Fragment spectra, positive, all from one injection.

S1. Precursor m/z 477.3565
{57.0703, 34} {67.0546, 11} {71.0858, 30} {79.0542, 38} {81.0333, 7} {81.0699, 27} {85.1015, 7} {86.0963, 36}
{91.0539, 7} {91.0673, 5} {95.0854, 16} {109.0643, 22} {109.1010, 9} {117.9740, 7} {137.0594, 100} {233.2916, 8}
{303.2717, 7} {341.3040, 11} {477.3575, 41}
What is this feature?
Small ions: 109.1010 C8H13+, 109.0643 C7H9O+, 95.0854 C7H11+, 91.0539 C7H7+, 86.0963 C5H12N+, 85.1015 C6H13+, 81.0699 C6H9+, 81.0333 C5H5O+, 79.0542 C6H7+, 71.0858 C5H11+, 67.0546 C5H7+, 57.0703 C4H9+. Observed at 476 s.

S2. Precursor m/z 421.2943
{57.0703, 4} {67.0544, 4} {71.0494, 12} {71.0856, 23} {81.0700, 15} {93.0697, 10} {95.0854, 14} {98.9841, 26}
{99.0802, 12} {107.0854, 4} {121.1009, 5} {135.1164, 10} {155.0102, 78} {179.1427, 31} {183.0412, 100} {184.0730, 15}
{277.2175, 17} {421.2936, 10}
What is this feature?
Best ion formula, uncertain: C25H41O5+. This scan alone may not settle the call. Some main peaks are unassigned, so the spectrum may be mixed. Observed at 438 s.

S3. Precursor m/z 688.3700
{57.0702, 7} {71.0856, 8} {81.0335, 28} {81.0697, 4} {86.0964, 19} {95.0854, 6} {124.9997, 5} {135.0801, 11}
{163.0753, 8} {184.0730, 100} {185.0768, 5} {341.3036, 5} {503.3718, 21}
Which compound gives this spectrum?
Small ions: 135.0801 C9H11O+, 95.0854 C7H11+, 86.0964 C5H12N+, 81.0335 C5H5O+, 71.0856 C5H11+, 57.0702 C4H9+. Observed at 433 s.

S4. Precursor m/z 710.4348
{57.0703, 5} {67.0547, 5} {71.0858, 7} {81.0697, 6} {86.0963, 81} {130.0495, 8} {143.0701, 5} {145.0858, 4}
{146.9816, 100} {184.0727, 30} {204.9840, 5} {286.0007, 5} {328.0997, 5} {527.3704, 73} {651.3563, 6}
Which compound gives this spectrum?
C36H66NNaO9P+; most likely C36H66NO9P as [M+Na]+. No structure assigned. Another ion of the same compound would help confirm this. Confidence 0.72. Observed at 451 s.
Annotated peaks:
m/z 146.9816 C2H5NaO4P+
m/z 145.0858 C7H13O3+
m/z 143.0701 C7H11O3+
m/z 130.0495 C5H8NO3+
m/z 86.0963 C5H12N+
m/z 81.0697 C6H9+
m/z 71.0858 C5H11+
m/z 67.0547 C5H7+
m/z 57.0703 C4H9+

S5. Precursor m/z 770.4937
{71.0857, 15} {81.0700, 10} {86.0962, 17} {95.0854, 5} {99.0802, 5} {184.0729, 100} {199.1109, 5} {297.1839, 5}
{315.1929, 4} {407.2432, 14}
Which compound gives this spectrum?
Probably PS 35:4, C41H72NO10P, as [M+H]+. Confidence 0.75. Observed at 463 s.
Annotated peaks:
m/z 407.2432 C23H35O6+
m/z 315.1929 C13H32O6P+
m/z 297.1839 C20H25O2+
m/z 199.1109 C14H15O+
m/z 184.0729 C5H15NO4P+
m/z 99.0802 C6H11O+
m/z 95.0854 C7H11+
m/z 86.0962 C5H12N+
m/z 81.0700 C6H9+
m/z 71.0857 C5H11+

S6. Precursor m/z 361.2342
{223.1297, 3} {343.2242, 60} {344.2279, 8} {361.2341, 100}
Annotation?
Best ion formula, uncertain: C20H34NaO4+. Confidence 0.77. Observed at 460 s.
Annotated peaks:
m/z 361.2341 C20H34NaO4+ precursor
m/z 343.2242 C20H32NaO3+ (loss of H2O)
m/z 223.1297 C11H20NaO3+ (loss of C9H14O)

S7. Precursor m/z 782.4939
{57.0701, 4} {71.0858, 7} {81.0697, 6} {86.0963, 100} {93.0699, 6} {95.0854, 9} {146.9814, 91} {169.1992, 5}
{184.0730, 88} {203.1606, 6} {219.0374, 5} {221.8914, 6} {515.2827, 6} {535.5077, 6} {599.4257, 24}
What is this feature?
Tentatively the lipid PC 34:5;O3 (C42H74NO11P, [M+H-H2O]+). Confidence 0.62. Observed at 475 s.
Annotated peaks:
m/z 599.4257 C30H64O9P+ (loss of C12H9NO)
m/z 535.5077 C35H67O3+
m/z 184.0730 C5H15NO4P+
m/z 95.0854 C7H11+
m/z 93.0699 C7H9+
m/z 86.0963 C5H12N+
m/z 81.0697 C6H9+
m/z 71.0858 C5H11+
m/z 57.0701 C4H9+

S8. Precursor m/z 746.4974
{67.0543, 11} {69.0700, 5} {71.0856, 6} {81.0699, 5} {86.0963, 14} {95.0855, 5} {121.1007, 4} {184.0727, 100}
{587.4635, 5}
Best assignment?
Small ions: 95.0855 C7H11+, 86.0963 C5H12N+, 71.0856 C5H11+, 67.0543 C5H7+. Observed at 467 s.

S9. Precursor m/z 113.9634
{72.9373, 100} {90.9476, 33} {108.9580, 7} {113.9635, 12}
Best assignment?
Reads as iron adduct ion (FeC2H4NO+). Confidence 0.97. Observed at 480 s.

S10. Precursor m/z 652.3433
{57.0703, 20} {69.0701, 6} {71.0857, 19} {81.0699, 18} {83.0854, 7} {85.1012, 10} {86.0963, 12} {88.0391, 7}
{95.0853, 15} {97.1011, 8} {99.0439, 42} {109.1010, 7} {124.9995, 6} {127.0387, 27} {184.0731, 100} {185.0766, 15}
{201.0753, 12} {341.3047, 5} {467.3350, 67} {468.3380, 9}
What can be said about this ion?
C30H55NO12P+; most likely C30H54NO12P as [M+H]+. No structure assigned. Confidence 0.91. Observed at 440 s.
Annotated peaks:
m/z 467.3350 C27H47O6+ (loss of C3H8NO6P)
m/z 341.3047 C21H41O3+
m/z 201.0753 C9H13O5+
m/z 184.0731 C5H15NO4P+
m/z 127.0387 C6H7O3+
m/z 124.9995 C2H6O4P+
m/z 109.1010 C8H13+
m/z 99.0439 C5H7O2+
m/z 97.1011 C7H13+
m/z 95.0853 C7H11+
m/z 88.0391 C3H6NO2+
m/z 86.0963 C5H12N+
m/z 85.1012 C6H13+
m/z 83.0854 C6H11+
m/z 81.0699 C6H9+
m/z 71.0857 C5H11+
m/z 69.0701 C5H9+
m/z 57.0703 C4H9+

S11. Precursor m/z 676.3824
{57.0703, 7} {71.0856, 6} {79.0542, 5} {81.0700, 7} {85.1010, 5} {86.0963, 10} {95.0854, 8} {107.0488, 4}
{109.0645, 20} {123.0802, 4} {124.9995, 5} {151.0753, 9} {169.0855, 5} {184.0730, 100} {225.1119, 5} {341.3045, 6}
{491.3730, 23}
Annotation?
Small ions: 151.0753 C9H11O2+, 109.0645 C7H9O+, 95.0854 C7H11+, 86.0963 C5H12N+, 81.0700 C6H9+, 71.0856 C5H11+, 57.0703 C4H9+. Ranked ion formulas (unconfirmed): C40H54NO8+ (score 0.45, explains 96%). Observed at 448 s.

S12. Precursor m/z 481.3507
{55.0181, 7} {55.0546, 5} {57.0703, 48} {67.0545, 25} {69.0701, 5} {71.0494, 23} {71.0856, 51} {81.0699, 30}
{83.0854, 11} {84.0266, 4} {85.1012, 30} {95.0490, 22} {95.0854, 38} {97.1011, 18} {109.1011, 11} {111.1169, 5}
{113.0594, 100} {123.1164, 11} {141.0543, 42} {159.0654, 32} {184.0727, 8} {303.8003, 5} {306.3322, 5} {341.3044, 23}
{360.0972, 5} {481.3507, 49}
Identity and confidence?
Best ion formula, uncertain: C28H49O6+. Observed at 432 s.
Annotated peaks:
m/z 481.3507 C28H49O6+ precursor
m/z 341.3044 C21H41O3+ (loss of C7H8O3)
m/z 159.0654 C7H11O4+
m/z 141.0543 C7H9O3+
m/z 123.1164 C9H15+
m/z 113.0594 C6H9O2+
m/z 111.1169 C8H15+
m/z 109.1011 C8H13+
m/z 97.1011 C7H13+
m/z 95.0854 C7H11+
m/z 95.0490 C6H7O+
m/z 85.1012 C6H13+
m/z 83.0854 C6H11+
m/z 81.0699 C6H9+
m/z 71.0856 C5H11+
m/z 71.0494 C4H7O+
m/z 69.0701 C5H9+
m/z 67.0545 C5H7+
m/z 57.0703 C4H9+
m/z 55.0546 C4H7+
m/z 55.0181 C3H3O+

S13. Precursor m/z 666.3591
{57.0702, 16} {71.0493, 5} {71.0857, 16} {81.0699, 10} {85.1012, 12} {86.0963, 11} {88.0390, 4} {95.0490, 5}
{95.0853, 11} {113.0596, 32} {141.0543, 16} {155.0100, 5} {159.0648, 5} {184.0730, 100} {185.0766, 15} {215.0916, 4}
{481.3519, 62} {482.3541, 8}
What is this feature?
Tentatively the lipid PS 25:2;O2 (C31H56NO12P, [M+H]+). Confidence 0.79. Observed at 444 s.
Annotated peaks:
m/z 481.3519 C28H49O6+ (loss of C3H8NO6P)
m/z 215.0916 C10H15O5+
m/z 184.0730 C5H15NO4P+
m/z 159.0648 C7H11O4+
m/z 155.0100 C3H8O5P+
m/z 141.0543 C7H9O3+
m/z 113.0596 C6H9O2+
m/z 95.0853 C7H11+
m/z 95.0490 C6H7O+
m/z 88.0390 C3H6NO2+
m/z 86.0963 C5H12N+
m/z 85.1012 C6H13+
m/z 81.0699 C6H9+
m/z 71.0857 C5H11+
m/z 71.0493 C4H7O+
m/z 57.0702 C4H9+

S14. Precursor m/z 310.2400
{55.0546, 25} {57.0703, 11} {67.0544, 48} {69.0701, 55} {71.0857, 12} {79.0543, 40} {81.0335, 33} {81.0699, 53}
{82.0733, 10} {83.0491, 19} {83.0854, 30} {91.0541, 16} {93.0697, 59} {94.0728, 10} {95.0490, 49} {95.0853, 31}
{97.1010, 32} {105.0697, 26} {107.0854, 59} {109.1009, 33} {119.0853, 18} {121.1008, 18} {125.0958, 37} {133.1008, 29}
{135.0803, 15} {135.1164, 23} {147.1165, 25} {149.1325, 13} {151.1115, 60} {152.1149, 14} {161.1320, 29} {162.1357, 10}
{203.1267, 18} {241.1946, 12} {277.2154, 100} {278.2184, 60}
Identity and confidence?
Small ions: 109.1009 C8H13+, 107.0854 C8H11+, 105.0697 C8H9+, 97.1010 C7H13+, 95.0853 C7H11+, 95.0490 C6H7O+, 93.0697 C7H9+, 91.0541 C7H7+, 83.0854 C6H11+, 83.0491 C5H7O+, 81.0699 C6H9+, 81.0335 C5H5O+, 79.0543 C6H7+, 71.0857 C5H11+, 69.0701 C5H9+, 67.0544 C5H7+, 57.0703 C4H9+, 55.0546 C4H7+. Observed at 457 s.

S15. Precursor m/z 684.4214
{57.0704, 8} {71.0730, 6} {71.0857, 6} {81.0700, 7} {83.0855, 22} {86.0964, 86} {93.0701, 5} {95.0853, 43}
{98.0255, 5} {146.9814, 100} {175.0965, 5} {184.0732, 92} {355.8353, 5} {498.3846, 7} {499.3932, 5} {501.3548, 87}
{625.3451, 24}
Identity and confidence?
Small ions: 95.0853 C7H11+, 86.0964 C5H12N+, 83.0855 C6H11+, 81.0700 C6H9+, 71.0857 C5H11+, 57.0704 C4H9+. Observed at 432 s.

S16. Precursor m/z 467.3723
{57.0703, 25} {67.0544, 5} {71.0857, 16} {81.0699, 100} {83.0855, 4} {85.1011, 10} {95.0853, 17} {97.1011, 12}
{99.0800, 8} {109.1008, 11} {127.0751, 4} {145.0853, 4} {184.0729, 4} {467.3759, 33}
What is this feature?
Best ion formula, uncertain: C28H51O5+. Confidence 0.53. Observed at 442 s.
Annotated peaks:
m/z 467.3759 C28H51O5+ precursor
m/z 145.0853 C7H13O3+
m/z 127.0751 C7H11O2+
m/z 109.1008 C8H13+
m/z 99.0800 C6H11O+
m/z 97.1011 C7H13+
m/z 95.0853 C7H11+
m/z 85.1011 C6H13+
m/z 83.0855 C6H11+
m/z 81.0699 C6H9+
m/z 71.0857 C5H11+
m/z 67.0544 C5H7+
m/z 57.0703 C4H9+

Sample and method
Organism or sample type: Mus musculus
Instrument: Q Exactive
Preparation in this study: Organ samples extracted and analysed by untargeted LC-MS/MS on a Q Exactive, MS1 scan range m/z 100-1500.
Material: thymus
Sex: female
Study: ABX 3D Mouse Plates 22-28
Keywords: 3DMouse
Repository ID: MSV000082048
